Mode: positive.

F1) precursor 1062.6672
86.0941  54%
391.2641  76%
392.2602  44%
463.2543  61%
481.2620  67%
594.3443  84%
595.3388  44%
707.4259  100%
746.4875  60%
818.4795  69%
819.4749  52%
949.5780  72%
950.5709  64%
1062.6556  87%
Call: Likely formula C52H93N7O14 ([M+Na]+, ion C52H93N7NaO14+). This scan alone may not settle the call. RT 153 s.

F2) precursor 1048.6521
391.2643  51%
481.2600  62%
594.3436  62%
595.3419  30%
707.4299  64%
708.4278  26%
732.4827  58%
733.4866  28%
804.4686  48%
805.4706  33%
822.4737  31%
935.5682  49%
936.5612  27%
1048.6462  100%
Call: Tentatively CC(C)CCCCCCCC(O)CC(=O)NC(CCC(=O)O)C(=O)NC(CC(C)C)C(=O)NC(CC(C)C)C(=O)NC(C(=O)NC(CC(=O)O)C(=O)NC(CC(C)C)C(=O)NC(CC(C)C)C(=O)O)C(C)C or a related isomer (C51H91N7O14, [M+Na]+). RT 147 s.
Candidates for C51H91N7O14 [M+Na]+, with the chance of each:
  CC(C)CCCCCCCC(O)CC(=O)NC(CCC(=O)O)C(=O)NC(CC(C)C)C(=O)NC(CC(C)C)C(=O)NC(C(=O)NC(CC(=O)O)C(=O)NC(CC(C)C)C(=O)NC(CC(C)C)C(=O)O)C(C)C 23%
  other 77%

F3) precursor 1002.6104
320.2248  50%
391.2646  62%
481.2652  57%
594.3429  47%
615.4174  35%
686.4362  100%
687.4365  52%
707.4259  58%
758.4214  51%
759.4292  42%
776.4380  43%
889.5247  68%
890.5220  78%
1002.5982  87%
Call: Tentatively CC(C)CCCCCCC1CC(=O)NC(CCC(=O)O)C(=O)NC(CC(C)C)C(=O)NC(CC(C)C)C(=O)NC(C(C)C)C(=O)NC(CC(=O)O)C(=O)NC(CC(C)C)C(=O)NC(C(C)C)C(=O)O1 or a related isomer (C49H85N7O13, [M+Na]+). Class: Peptidomimetics. This scan alone may not settle the call. RT 153 s.

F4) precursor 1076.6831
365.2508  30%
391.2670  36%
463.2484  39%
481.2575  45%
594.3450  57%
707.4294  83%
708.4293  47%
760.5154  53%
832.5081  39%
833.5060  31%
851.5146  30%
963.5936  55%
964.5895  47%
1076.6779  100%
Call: Likely formula C53H95N7O14 ([M+Na]+, ion C53H95N7NaO14+). RT 155 s.

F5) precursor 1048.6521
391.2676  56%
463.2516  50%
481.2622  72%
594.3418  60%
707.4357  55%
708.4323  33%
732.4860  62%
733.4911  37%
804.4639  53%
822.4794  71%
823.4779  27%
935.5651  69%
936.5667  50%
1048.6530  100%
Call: Tentatively CC(C)CCCCCCCC(O)CC(=O)NC(CCC(=O)O)C(=O)NC(CC(C)C)C(=O)NC(CC(C)C)C(=O)NC(C(=O)NC(CC(=O)O)C(=O)NC(CC(C)C)C(=O)NC(CC(C)C)C(=O)O)C(C)C or a related isomer (C51H91N7O14, [M+Na]+). RT 148 s.
Candidates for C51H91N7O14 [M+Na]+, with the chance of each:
  CC(C)CCCCCCCC(O)CC(=O)NC(CCC(=O)O)C(=O)NC(CC(C)C)C(=O)NC(CC(C)C)C(=O)NC(C(=O)NC(CC(=O)O)C(=O)NC(CC(C)C)C(=O)NC(CC(C)C)C(=O)O)C(C)C 23%
  other 77%

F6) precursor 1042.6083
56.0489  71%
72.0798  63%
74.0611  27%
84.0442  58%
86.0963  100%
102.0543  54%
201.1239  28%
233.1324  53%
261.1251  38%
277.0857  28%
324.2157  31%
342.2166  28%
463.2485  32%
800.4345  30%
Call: Low-mass fragments fit 102.0543 C4H8NO2+, 86.0963 C5H12N+, 74.0611 C3H8NO+, 72.0798 C4H10N+, 56.0489 C3H6N+. Formula: undetermined. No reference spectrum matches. RT 145 s.

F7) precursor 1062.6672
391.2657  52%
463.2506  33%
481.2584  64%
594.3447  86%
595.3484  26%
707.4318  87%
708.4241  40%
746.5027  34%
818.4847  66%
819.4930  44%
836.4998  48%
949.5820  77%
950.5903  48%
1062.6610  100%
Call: Likely formula C52H93N7O14 ([M+Na]+, ion C52H93N7NaO14+). RT 151 s.

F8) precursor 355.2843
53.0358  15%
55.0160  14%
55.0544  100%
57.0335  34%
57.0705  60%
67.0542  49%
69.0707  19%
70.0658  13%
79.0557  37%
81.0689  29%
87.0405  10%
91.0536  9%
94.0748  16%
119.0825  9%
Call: Low-mass fragments fit 70.0658 C4H8N+, 69.0707 C5H9+, 67.0542 C5H7+, 57.0705 C4H9+, 57.0335 C3H5O+, 55.0544 C4H7+, 55.0160 C3H3O+. Formula: undetermined. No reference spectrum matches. RT 146 s.

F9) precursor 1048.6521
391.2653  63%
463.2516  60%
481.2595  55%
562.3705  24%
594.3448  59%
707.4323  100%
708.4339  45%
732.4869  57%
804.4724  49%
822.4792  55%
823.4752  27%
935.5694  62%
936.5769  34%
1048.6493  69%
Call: Tentatively CC(C)CCCCCCCC(O)CC(=O)NC(CCC(=O)O)C(=O)NC(CC(C)C)C(=O)NC(CC(C)C)C(=O)NC(C(=O)NC(CC(=O)O)C(=O)NC(CC(C)C)C(=O)NC(CC(C)C)C(=O)O)C(C)C or a related isomer (C51H91N7O14, [M+Na]+). This scan alone may not settle the call. RT 146 s.
Candidates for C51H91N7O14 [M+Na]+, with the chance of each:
  CC(C)CCCCCCCC(O)CC(=O)NC(CCC(=O)O)C(=O)NC(CC(C)C)C(=O)NC(CC(C)C)C(=O)NC(C(=O)NC(CC(=O)O)C(=O)NC(CC(C)C)C(=O)NC(CC(C)C)C(=O)O)C(C)C 16%
  other 84%

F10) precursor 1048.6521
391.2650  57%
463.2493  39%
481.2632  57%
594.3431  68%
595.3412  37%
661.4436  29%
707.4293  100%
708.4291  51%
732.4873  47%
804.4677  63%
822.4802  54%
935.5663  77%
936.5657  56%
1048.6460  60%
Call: Tentatively CC(C)CCCCCCCC(O)CC(=O)NC(CCC(=O)O)C(=O)NC(CC(C)C)C(=O)NC(CC(C)C)C(=O)NC(C(=O)NC(CC(=O)O)C(=O)NC(CC(C)C)C(=O)NC(CC(C)C)C(=O)O)C(C)C or a related isomer (C51H91N7O14, [M+Na]+). RT 146 s.
Candidates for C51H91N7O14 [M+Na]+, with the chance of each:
  CC(C)CCCCCCCC(O)CC(=O)NC(CCC(=O)O)C(=O)NC(CC(C)C)C(=O)NC(CC(C)C)C(=O)NC(C(=O)NC(CC(=O)O)C(=O)NC(CC(C)C)C(=O)NC(CC(C)C)C(=O)O)C(C)C 23%
  other 77%

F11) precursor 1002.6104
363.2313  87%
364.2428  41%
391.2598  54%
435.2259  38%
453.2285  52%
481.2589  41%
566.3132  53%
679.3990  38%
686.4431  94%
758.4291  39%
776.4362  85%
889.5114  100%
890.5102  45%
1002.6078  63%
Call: Tentatively CC(C)CCCCCCC1CC(=O)NC(CCC(=O)O)C(=O)NC(CC(C)C)C(=O)NC(CC(C)C)C(=O)NC(C(C)C)C(=O)NC(CC(=O)O)C(=O)NC(CC(C)C)C(=O)NC(C(C)C)C(=O)O1 or a related isomer (C49H85N7O13, [M+Na]+). Class: Peptidomimetics. This scan alone may not settle the call. RT 154 s.

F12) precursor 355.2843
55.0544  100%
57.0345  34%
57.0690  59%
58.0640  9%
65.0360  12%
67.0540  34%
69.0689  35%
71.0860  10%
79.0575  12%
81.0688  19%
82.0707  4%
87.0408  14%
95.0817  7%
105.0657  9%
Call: Likely formula C21H38O4 ([M+H]+, ion C21H39O4+). RT 146 s.
Peak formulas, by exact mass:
  m/z 81.0688 C6H9+
  m/z 71.0860 C5H11+
  m/z 69.0689 C5H9+
  m/z 67.0540 C5H7+
  m/z 57.0690 C4H9+
  m/z 57.0345 C3H5O+
  m/z 55.0544 C4H7+

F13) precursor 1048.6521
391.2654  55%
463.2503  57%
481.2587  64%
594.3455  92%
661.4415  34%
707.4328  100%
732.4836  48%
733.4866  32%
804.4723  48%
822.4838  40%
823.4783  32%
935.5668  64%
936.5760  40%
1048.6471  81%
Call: Tentatively CC(C)CCCCCCCC(O)CC(=O)NC(CCC(=O)O)C(=O)NC(CC(C)C)C(=O)NC(CC(C)C)C(=O)NC(C(=O)NC(CC(=O)O)C(=O)NC(CC(C)C)C(=O)NC(CC(C)C)C(=O)O)C(C)C or a related isomer (C51H91N7O14, [M+Na]+). RT 147 s.
Candidates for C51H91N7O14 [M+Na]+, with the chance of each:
  CC(C)CCCCCCCC(O)CC(=O)NC(CCC(=O)O)C(=O)NC(CC(C)C)C(=O)NC(CC(C)C)C(=O)NC(C(=O)NC(CC(=O)O)C(=O)NC(CC(C)C)C(=O)NC(CC(C)C)C(=O)O)C(C)C 23%
  other 77%

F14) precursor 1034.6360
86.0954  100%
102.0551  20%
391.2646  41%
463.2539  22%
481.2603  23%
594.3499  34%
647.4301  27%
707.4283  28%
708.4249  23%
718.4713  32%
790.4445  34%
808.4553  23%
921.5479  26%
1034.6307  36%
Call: Likely formula C50H89N7O14 ([M+Na]+, ion C50H89N7NaO14+). Another ion of the same compound would help confirm this. RT 144 s.
Peak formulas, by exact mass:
  m/z 1034.6307 precursor
  m/z 102.0551 C4H8NO2+
  m/z 86.0954 C5H12N+

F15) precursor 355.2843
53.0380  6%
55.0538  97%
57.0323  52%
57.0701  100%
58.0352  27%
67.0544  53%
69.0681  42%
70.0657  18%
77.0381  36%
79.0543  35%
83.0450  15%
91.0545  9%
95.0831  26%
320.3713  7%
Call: Low-mass fragments fit 91.0545 C7H7+, 79.0543 C6H7+, 70.0657 C4H8N+, 69.0681 C5H9+, 67.0544 C5H7+, 57.0701 C4H9+, 57.0323 C3H5O+, 55.0538 C4H7+. Candidate ion formulas, none certain: C22H35N4+ 0.22. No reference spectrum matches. RT 146 s.

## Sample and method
Species: Antarctic bacteria
Acquired on: Agilent QTOF
Study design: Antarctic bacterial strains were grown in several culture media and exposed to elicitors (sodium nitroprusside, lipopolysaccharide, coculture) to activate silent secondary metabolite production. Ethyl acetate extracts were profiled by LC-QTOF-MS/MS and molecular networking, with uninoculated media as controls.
Medium: M2
Treatment: lipopolysaccharide (LPS)
Title: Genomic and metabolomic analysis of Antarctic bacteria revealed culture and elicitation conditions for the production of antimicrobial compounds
Tags: Metabolome, Antarctic, Bacteria
